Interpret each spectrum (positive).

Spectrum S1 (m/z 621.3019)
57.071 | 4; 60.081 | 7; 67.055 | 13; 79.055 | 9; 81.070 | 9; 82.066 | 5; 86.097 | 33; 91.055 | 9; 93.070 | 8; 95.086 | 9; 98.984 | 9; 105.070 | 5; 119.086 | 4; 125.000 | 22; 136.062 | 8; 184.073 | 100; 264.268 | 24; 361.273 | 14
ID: Small ions: 95.086 C7H11+, 93.070 C7H9+, 91.055 C7H7+, 86.097 C5H12N+, 82.066 C5H8N+, 81.070 C6H9+, 79.055 C6H7+, 67.055 C5H7+, 60.081 C3H10N+. No confident formula. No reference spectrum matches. Elutes at 3.2 min.

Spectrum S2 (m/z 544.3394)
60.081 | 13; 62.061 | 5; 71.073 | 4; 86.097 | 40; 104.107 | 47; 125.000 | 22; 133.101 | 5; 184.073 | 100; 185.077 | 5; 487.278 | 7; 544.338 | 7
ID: Tentatively the lipid LPC 20:4 (C28H50NO7P, [M+H]+). Elutes at 3.2 min.
Annotated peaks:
  m/z 544.338 precursor
  m/z 184.073 C5H15NO4P+
  m/z 133.101 C10H13+
  m/z 125.000 C2H6O4P+
  m/z 104.107 C5H14NO+
  m/z 86.097 C5H12N+
  m/z 62.061 C2H8NO+
  m/z 60.081 C3H10N+

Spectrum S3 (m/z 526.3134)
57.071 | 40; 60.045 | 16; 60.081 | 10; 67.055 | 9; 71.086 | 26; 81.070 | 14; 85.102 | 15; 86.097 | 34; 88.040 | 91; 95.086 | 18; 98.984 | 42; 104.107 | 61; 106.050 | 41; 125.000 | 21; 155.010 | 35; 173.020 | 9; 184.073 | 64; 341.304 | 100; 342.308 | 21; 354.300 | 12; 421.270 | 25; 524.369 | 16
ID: Tentatively the lipid LPS 18:0 (C24H48NO9P, [M+H]+). Elutes at 3.3 min.
Annotated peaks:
  m/z 421.270 C21H42O6P+
  m/z 354.300 C21H40NO3+
  m/z 341.304 C21H41O3+
  m/z 184.073 C5H15NO4P+
  m/z 155.010 C3H8O5P+
  m/z 125.000 C2H6O4P+
  m/z 106.050 C3H8NO3+
  m/z 104.107 C5H14NO+
  m/z 98.984 H4O4P+
  m/z 95.086 C7H11+
  m/z 88.040 C3H6NO2+
  m/z 86.097 C5H12N+
  m/z 85.102 C6H13+
  m/z 81.070 C6H9+
  m/z 71.086 C5H11+
  m/z 67.055 C5H7+
  m/z 60.081 C3H10N+
  m/z 60.045 C2H6NO+
  m/z 57.071 C4H9+

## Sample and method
Organism or sample type: Mus musculus
MS platform: Q Exactive Plus
Time: 17 days after infection
Material: liver
Method: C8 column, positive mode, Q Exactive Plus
Health: healthy
Strain: C3H/HeJ
Treatment: uninfected, no treatment
Project: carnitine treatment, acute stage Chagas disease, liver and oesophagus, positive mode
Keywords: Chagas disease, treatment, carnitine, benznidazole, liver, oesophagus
